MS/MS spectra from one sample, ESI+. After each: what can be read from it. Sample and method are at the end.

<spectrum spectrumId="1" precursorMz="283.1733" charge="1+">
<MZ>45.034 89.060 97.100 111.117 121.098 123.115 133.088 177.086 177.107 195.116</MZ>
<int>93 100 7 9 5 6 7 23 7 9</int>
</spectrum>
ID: Formula candidates: C12H27O7+, score 0.59. If right, neutral C12H26O7, [M+H]+. Under C12H27O7+: assigned ions: 111.117 C8H15+, 97.100 C7H13+, 89.060 C4H9O2+, 45.034 C2H5O+.

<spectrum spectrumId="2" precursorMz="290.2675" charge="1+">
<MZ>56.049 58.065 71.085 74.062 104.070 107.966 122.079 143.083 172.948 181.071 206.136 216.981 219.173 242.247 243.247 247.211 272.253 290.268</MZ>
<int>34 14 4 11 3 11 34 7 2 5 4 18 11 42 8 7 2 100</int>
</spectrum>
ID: Ion C16H36NO3+, likely [M+H]+ of C16H35NO3; structure open.

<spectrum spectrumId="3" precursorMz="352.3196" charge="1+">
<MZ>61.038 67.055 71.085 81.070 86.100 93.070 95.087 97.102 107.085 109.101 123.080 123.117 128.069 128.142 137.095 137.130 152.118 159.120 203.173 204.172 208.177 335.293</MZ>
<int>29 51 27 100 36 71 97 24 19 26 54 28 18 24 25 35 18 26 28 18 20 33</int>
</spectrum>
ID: Tentative composition C22H42NO2+.
Annotated peaks: m/z 335.293 C22H39O2+ loss of NH3; m/z 137.095 C9H13O+; m/z 123.117 C9H15+; m/z 123.080 C8H11O+; m/z 109.101 C8H13+; m/z 107.085 C8H11+; m/z 97.102 C7H13+; m/z 95.087 C7H11+; m/z 93.070 C7H9+; m/z 81.070 C6H9+; m/z 71.085 C5H11+; m/z 67.055 C5H7+

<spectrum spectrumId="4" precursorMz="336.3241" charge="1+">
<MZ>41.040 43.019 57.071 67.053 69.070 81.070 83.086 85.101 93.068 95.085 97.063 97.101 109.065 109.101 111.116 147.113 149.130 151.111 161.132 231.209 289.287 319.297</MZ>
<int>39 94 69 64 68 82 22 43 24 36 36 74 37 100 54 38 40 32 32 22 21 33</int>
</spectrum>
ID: Precursor loses NH3 to 319.297. Formula candidates: C22H42NO+, score 0.86. If right, neutral C22H41NO, [M+H]+. Under C22H42NO+: main product ions: 319.297 C22H39O+, 289.287 C21H37+, 161.132 C12H17+, 151.111 C10H15O+, 111.116 C8H15+, 109.101 C8H13+, 109.065 C7H9O+, 97.101 C7H13+, 97.063 C6H9O+, 95.085 C7H11+, 93.068 C7H9+, 85.101 C6H13+, 83.086 C6H11+, 81.070 C6H9+, 69.070 C5H9+, 67.053 C5H7+, 57.071 C4H9+, 43.019 C2H3O+, 41.040 C3H5+. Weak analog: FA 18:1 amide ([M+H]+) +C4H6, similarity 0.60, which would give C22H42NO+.

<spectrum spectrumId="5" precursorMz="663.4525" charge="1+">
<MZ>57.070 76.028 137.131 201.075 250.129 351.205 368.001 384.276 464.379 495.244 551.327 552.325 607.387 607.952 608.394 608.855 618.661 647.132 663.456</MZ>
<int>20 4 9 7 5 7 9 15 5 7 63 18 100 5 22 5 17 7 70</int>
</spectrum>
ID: Ion C42H64O4P+, likely [M+H]+ of C42H63O4P; structure open. Class: Organic phosphoric acids and derivatives.
Annotated peaks: m/z 663.456 C42H64O4P+ (precursor); m/z 607.387 C38H56O4P+ loss of C4H8; m/z 551.327 C34H48O4P+ loss of C8H16; m/z 351.205 C20H32O3P+; m/z 137.131 C10H17+; m/z 57.070 C4H9+
Ranked candidates for C42H63O4P [M+H]+: Tris(2,4-di-tert-butylphenyl)phosphate, CC(C)(C)c1ccc(OP(=O)(Oc2ccc(C(C)(C)C)cc2C(C)(C)C)Oc2ccc(C(C)(C)C)cc2C(C)(C)C)c(C(C)(C)C)c1 (0.22); not listed (0.78)

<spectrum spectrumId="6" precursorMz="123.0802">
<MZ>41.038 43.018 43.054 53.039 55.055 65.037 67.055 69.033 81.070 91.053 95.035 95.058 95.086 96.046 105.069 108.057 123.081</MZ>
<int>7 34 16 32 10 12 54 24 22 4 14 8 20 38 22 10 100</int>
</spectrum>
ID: Ion C8H11O+, likely [M+H]+ of C8H10O; structure open.
Annotated peaks: m/z 123.081 C8H11O+ (precursor); m/z 105.069 C8H9+ loss of H2O; m/z 95.086 C7H11+ loss of CO; m/z 91.053 C7H7+ loss of CH4O; m/z 81.070 C6H9+ loss of C2H2O; m/z 69.033 C4H5O+ loss of C4H6; m/z 67.055 C5H7+ loss of C3H4O; m/z 65.037 C5H5+ loss of C3H6O; m/z 55.055 C4H7+ loss of C4H4O; m/z 53.039 C4H5+ loss of C4H6O; m/z 43.054 C3H7+ loss of C5H4O; m/z 43.018 C2H3O+ loss of C6H8; m/z 41.038 C3H5+ loss of C5H6O

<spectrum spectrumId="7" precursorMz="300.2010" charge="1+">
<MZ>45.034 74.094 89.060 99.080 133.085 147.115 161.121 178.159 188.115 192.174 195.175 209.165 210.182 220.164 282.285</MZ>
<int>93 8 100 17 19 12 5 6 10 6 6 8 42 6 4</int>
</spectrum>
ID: Fragments with one fitting formula: 89.060 C4H9O2+, 45.034 C2H5O+.

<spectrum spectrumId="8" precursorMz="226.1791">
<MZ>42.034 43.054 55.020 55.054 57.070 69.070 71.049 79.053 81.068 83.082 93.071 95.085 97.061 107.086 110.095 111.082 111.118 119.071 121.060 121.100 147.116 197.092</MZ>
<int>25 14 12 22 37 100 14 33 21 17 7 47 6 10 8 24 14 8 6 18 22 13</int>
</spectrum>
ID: Tentative composition C13H24NO2+.
Annotated peaks: m/z 147.116 C11H15+ loss of C2H9NO2; m/z 121.100 C9H13+ loss of C4H11NO2; m/z 111.118 C8H15+ loss of C5H9NO2; m/z 110.095 C7H12N+ loss of C6H12O2; m/z 107.086 C8H11+ loss of C5H13NO2; m/z 95.085 C7H11+ loss of C6H13NO2; m/z 93.071 C7H9+ loss of C6H15NO2; m/z 79.053 C6H7+ loss of C7H17NO2; m/z 71.049 C4H7O+ loss of C9H17NO; m/z 69.070 C5H9+ loss of C8H15NO2; m/z 57.070 C4H9+ loss of C9H15NO2; m/z 55.054 C4H7+ loss of C9H17NO2; m/z 43.054 C3H7+ loss of C10H17NO2; m/z 42.034 C2H4N+ loss of C11H20O2

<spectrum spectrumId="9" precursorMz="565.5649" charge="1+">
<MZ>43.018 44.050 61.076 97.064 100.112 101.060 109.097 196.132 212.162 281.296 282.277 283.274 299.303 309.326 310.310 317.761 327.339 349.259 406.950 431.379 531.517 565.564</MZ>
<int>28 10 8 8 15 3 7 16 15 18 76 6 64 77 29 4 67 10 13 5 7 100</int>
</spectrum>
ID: Tentative composition C36H73N2O2+.
Annotated peaks: m/z 565.564 C36H73N2O2+ (precursor); m/z 327.339 C20H43N2O+; m/z 310.310 C20H40NO+; m/z 309.326 C20H41N2+; m/z 299.303 C18H39N2O+; m/z 283.274 C17H35N2O+; m/z 282.277 C18H36NO+; m/z 281.296 C18H37N2+; m/z 212.162 C12H22NO2+; m/z 196.132 C11H18NO2+; m/z 101.060 C5H9O2+; m/z 100.112 C6H14N+; m/z 97.064 C6H9O+; m/z 61.076 C2H9N2+; m/z 44.050 C2H6N+; m/z 43.018 C2H3O+
Ranked candidates for C36H72N2O2 [M+H]+: N-[2-(hexadecanoylamino)ethyl]octadecanamide, CCCCCCCCCCCCCCCCCC(=O)NCCNC(=O)CCCCCCCCCCCCCCC (0.38); N-[4-(hexadecanoylamino)butyl]hexadecanamide, CCCCCCCCCCCCCCCC(=O)NCCCCNC(=O)CCCCCCCCCCCCCCC (0.10); not listed (0.52)

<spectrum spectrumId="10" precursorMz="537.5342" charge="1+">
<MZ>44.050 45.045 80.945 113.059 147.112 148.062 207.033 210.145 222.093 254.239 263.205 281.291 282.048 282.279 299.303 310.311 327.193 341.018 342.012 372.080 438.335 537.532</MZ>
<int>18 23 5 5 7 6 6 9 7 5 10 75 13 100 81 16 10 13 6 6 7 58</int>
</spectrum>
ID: Tentative composition C34H69N2O2+.
Annotated peaks: m/z 537.532 C34H69N2O2+ (precursor); m/z 310.311 C20H40NO+; m/z 299.303 C18H39N2O+; m/z 282.279 C18H36NO+; m/z 147.112 C6H15N2O2+; m/z 113.059 C6H9O2+; m/z 44.050 C2H6N+
Ranked candidates for C34H68N2O2 [M+H]+: N-[2-(hexadecanoylamino)ethyl]hexadecanamide, CCCCCCCCCCCCCCCC(=O)NCCNC(=O)CCCCCCCCCCCCCCC (0.38); 2-hexyl-N-[2-(2-hexyldecanoylamino)ethyl]decanamide, CCCCCCCCC(CCCCCC)C(=O)NCCNC(=O)C(CCCCCC)CCCCCCCC (0.04); not listed (0.58)

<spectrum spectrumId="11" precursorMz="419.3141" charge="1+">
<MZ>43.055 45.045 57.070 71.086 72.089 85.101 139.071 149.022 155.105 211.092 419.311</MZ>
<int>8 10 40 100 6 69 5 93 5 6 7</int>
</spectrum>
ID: Fragments with one fitting formula: 85.101 C6H13+, 71.086 C5H11+, 57.070 C4H9+, 43.055 C3H7+. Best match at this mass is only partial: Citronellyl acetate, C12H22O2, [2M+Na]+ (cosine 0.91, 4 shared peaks).

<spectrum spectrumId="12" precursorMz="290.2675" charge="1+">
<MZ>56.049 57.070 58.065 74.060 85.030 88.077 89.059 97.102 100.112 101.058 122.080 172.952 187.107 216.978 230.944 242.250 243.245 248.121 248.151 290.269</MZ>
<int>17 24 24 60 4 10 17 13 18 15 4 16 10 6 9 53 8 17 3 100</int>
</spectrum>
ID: Ion C16H36NO3+, likely [M+H]+ of C16H35NO3; structure open.
Annotated peaks: m/z 290.269 C16H36NO3+ (precursor); m/z 242.250 C15H32NO+ loss of CH4O2; m/z 122.080 C4H12NO3+ loss of C12H24; m/z 101.058 C5H9O2+ loss of C11H27NO; m/z 100.112 C6H14N+ loss of C10H22O3; m/z 97.102 C7H13+ loss of C9H23NO3; m/z 88.077 C4H10NO+; m/z 85.030 C4H5O2+; m/z 74.060 C3H8NO+; m/z 58.065 C3H8N+; m/z 57.070 C4H9+; m/z 56.049 C3H6N+
Ranked candidates: 16-hydroxypalmitic acid, O=C(O)CCCCCCCCCCCCCCCO as [M+NH4]+ (0.07); 1-(2-butoxyethoxy)-3-(5-methylhexan-2-ylamino)propan-2-ol, CCCCOCCOCC(O)CNC(C)CCC(C)C as [M+H]+ (0.04); 1-(2-butoxyethoxy)-3-(4-methylhexan-2-ylamino)propan-2-ol, CCCCOCCOCC(O)CNC(C)CC(C)CC as [M+H]+ (0.03); not listed (0.86)

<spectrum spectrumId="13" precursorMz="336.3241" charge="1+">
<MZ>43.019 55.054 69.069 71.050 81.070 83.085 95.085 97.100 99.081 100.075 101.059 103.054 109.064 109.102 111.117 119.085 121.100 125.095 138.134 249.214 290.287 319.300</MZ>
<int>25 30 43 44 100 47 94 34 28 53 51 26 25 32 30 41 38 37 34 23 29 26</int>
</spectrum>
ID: Tentative composition C22H42NO+.
Annotated peaks: m/z 319.300 C22H39O+ loss of NH3; m/z 125.095 C8H13O+; m/z 121.100 C9H13+; m/z 119.085 C9H11+; m/z 111.117 C8H15+; m/z 109.102 C8H13+; m/z 109.064 C7H9O+; m/z 103.054 C8H7+; m/z 100.075 C5H10NO+; m/z 99.081 C6H11O+; m/z 97.100 C7H13+; m/z 95.085 C7H11+; m/z 83.085 C6H11+; m/z 81.070 C6H9+; m/z 71.050 C4H7O+; m/z 69.069 C5H9+; m/z 55.054 C4H7+; m/z 43.019 C2H3O+

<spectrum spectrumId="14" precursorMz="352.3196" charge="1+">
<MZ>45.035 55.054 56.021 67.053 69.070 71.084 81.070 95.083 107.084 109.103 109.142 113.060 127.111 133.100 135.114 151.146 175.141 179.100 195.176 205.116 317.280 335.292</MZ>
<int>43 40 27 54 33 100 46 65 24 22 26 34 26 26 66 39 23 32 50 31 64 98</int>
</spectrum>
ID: Tentative composition C22H42NO2+.
Annotated peaks: m/z 335.292 C22H39O2+ loss of NH3; m/z 133.100 C10H13+; m/z 127.111 C8H15O+; m/z 113.060 C6H9O2+; m/z 81.070 C6H9+; m/z 71.084 C5H11+; m/z 69.070 C5H9+; m/z 67.053 C5H7+; m/z 55.054 C4H7+; m/z 45.035 C2H5O+

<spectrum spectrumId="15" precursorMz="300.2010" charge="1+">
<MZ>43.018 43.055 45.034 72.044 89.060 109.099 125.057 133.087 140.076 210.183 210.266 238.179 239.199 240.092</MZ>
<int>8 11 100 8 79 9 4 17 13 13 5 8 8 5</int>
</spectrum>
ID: [M+NH4]+ of C12H26O7, probably Hexaethylene glycol, OCCOCCOCCOCCOCCOCCO.
Annotated peaks: m/z 133.087 C6H13O3+ (piece *CCOCCOCCO); m/z 109.099 C8H13+ loss of C4H17NO7; m/z 89.060 C4H9O2+ (piece *CCOCCO); m/z 45.034 C2H5O+; m/z 43.055 C3H7+; m/z 43.018 C2H3O+
Ranked candidates for C12H26O7 [M+NH4]+: Hexaethylene glycol, OCCOCCOCCOCCOCCOCCO (0.87); not listed (0.13)

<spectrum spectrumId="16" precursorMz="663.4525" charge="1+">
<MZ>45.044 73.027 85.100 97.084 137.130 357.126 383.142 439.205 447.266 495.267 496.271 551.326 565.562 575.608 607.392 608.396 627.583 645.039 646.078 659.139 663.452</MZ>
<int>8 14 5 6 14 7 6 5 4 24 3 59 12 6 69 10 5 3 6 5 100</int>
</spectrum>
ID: [M+H]+ of C42H63O4P, probably Tris(2,4-di-tert-butylphenyl)phosphate, CC(C)(C)c1ccc(OP(=O)(Oc2ccc(C(C)(C)C)cc2C(C)(C)C)Oc2ccc(C(C)(C)C)cc2C(C)(C)C)c(C(C)(C)C)c1. Class: Organic phosphoric acids and derivatives.
Annotated peaks: m/z 663.452 C42H64O4P+ (precursor); m/z 607.392 C38H56O4P+ loss of C4H8; m/z 551.326 C34H48O4P+ loss of C8H16; m/z 495.267 C30H40O4P+ loss of C12H24; m/z 447.266 C26H40O4P+; m/z 439.205 C26H32O4P+; m/z 383.142 C22H24O4P+; m/z 85.100 C6H13+
Ranked candidates for C42H63O4P [M+H]+: Tris(2,4-di-tert-butylphenyl)phosphate, CC(C)(C)c1ccc(OP(=O)(Oc2ccc(C(C)(C)C)cc2C(C)(C)C)Oc2ccc(C(C)(C)C)cc2C(C)(C)C)c(C(C)(C)C)c1 (0.88); not listed (0.12)

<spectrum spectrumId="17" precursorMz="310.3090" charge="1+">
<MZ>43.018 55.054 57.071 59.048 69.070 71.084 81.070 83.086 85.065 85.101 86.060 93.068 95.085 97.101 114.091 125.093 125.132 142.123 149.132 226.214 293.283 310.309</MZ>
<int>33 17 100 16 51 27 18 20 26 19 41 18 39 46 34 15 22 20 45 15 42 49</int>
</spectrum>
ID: A weak lead: FA 20:1 amide, C20H39NO, [M+H]+.
Annotated peaks: m/z 310.309 C20H40NO+ (precursor); m/z 293.283 C20H37O+ loss of NH3; m/z 149.132 C11H17+ loss of C9H23NO; m/z 142.123 C8H16NO+ loss of C12H24; m/z 125.132 C9H17+ loss of C11H23NO; m/z 114.091 C6H12NO+ loss of C14H28; m/z 97.101 C7H13+; m/z 95.085 C7H11+; m/z 86.060 C4H8NO+; m/z 85.101 C6H13+; m/z 85.065 C5H9O+; m/z 83.086 C6H11+; m/z 81.070 C6H9+; m/z 71.084 C5H11+; m/z 69.070 C5H9+; m/z 59.048 C3H7O+; m/z 57.071 C4H9+; m/z 55.054 C4H7+; m/z 43.018 C2H3O+

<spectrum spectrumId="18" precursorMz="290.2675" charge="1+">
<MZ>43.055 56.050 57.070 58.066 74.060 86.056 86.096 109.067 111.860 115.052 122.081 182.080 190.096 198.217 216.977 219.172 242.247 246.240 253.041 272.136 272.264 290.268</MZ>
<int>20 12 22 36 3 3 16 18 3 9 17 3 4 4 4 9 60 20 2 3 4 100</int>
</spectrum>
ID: Ion C16H36NO3+, likely [M+H]+ of C16H35NO3; structure open.
Annotated peaks: m/z 290.268 C16H36NO3+ (precursor); m/z 246.240 C14H32NO2+ loss of C2H4O; m/z 242.247 C15H32NO+ loss of CH4O2; m/z 122.081 C4H12NO3+ loss of C12H24; m/z 86.096 C5H12N+; m/z 74.060 C3H8NO+; m/z 58.066 C3H8N+; m/z 57.070 C4H9+; m/z 56.050 C3H6N+; m/z 43.055 C3H7+
Ranked candidates: 16-hydroxypalmitic acid, O=C(O)CCCCCCCCCCCCCCCO as [M+NH4]+ (0.16); N,N-bis(2-hydroxyethyl)dodecan-1-amine oxide, CCCCCCCCCCCC[N+]([O-])(CCO)CCO as [M+H]+ (0.04); CCNCCCOCCOCCOCCCC(C)(C)C as [M+H]+ (0.04); not listed (0.76)

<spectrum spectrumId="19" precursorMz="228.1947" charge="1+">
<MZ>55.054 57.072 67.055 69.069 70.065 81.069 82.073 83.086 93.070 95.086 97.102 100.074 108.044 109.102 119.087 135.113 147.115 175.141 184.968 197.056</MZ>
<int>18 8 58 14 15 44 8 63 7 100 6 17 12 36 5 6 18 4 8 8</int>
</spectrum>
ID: Ion C13H26NO2+, likely [M+H]+ of C13H25NO2; structure open.
Annotated peaks: m/z 147.115 C11H15+ loss of C2H11NO2; m/z 119.087 C9H11+ loss of C4H15NO2; m/z 109.102 C8H13+ loss of C5H13NO2; m/z 100.074 C5H10NO+ loss of C8H16O; m/z 97.102 C7H13+ loss of C6H13NO2; m/z 95.086 C7H11+ loss of C6H15NO2; m/z 93.070 C7H9+ loss of C6H17NO2; m/z 83.086 C6H11+ loss of C7H15NO2; m/z 81.069 C6H9+ loss of C7H17NO2; m/z 70.065 C4H8N+ loss of C9H18O2; m/z 69.069 C5H9+ loss of C8H17NO2; m/z 67.055 C5H7+ loss of C8H19NO2; m/z 55.054 C4H7+ loss of C9H19NO2

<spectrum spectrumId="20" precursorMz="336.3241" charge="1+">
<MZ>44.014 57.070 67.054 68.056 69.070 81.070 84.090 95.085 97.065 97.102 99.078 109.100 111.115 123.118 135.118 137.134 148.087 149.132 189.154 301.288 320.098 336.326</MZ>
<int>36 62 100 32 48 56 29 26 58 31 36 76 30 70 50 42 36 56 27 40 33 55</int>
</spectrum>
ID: Tentative composition C22H42NO+.
Annotated peaks: m/z 336.326 C22H42NO+ (precursor); m/z 301.288 C22H37+ loss of H2O + NH3; m/z 149.132 C11H17+ loss of C11H25NO; m/z 137.134 C10H17+ loss of C12H25NO; m/z 135.118 C10H15+; m/z 123.118 C9H15+; m/z 111.115 C8H15+; m/z 109.100 C8H13+; m/z 97.102 C7H13+; m/z 97.065 C6H9O+; m/z 95.085 C7H11+; m/z 81.070 C6H9+; m/z 69.070 C5H9+; m/z 67.054 C5H7+; m/z 57.070 C4H9+; m/z 44.014 CH2NO+

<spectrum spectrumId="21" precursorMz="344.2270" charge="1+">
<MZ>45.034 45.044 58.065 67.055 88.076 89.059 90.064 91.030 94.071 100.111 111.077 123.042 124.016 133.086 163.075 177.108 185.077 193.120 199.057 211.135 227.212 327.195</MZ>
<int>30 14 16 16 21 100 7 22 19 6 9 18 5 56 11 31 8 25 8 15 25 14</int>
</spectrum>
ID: Fragments with one fitting formula: 100.111 C6H14N+, 89.059 C4H9O2+, 88.076 C4H10NO+, 67.055 C5H7+, 58.065 C3H8N+, 45.034 C2H5O+.

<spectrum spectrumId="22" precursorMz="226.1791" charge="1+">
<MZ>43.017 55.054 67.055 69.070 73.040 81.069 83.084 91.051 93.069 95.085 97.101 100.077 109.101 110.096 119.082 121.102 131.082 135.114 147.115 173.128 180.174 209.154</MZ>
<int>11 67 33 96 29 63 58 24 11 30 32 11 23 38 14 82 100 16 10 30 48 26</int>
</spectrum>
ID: Ion C13H24NO2+, likely [M+H]+ of C13H23NO2; structure open.
Annotated peaks: m/z 209.154 C13H21O2+ loss of NH3; m/z 180.174 C12H22N+ loss of CH2O2; m/z 121.102 C9H13+ loss of C4H11NO2; m/z 110.096 C7H12N+ loss of C6H12O2; m/z 109.101 C8H13+ loss of C5H11NO2; m/z 100.077 C5H10NO+ loss of C8H14O; m/z 97.101 C7H13+ loss of C6H11NO2; m/z 95.085 C7H11+ loss of C6H13NO2; m/z 93.069 C7H9+ loss of C6H15NO2; m/z 83.084 C6H11+ loss of C7H13NO2; m/z 81.069 C6H9+ loss of C7H15NO2; m/z 69.070 C5H9+ loss of C8H15NO2; m/z 67.055 C5H7+ loss of C8H17NO2; m/z 55.054 C4H7+ loss of C9H17NO2; m/z 43.017 C2H3O+ loss of C11H21NO
Ranked candidates for C13H23NO2 [M+H]+: 12-cyanododecanoic acid, N#CCCCCCCCCCCCC(=O)O (0.33); not listed (0.67)

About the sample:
Species: Homo sapiens
Mass spectrometer: 6545 Q-TOF LC/MS
Data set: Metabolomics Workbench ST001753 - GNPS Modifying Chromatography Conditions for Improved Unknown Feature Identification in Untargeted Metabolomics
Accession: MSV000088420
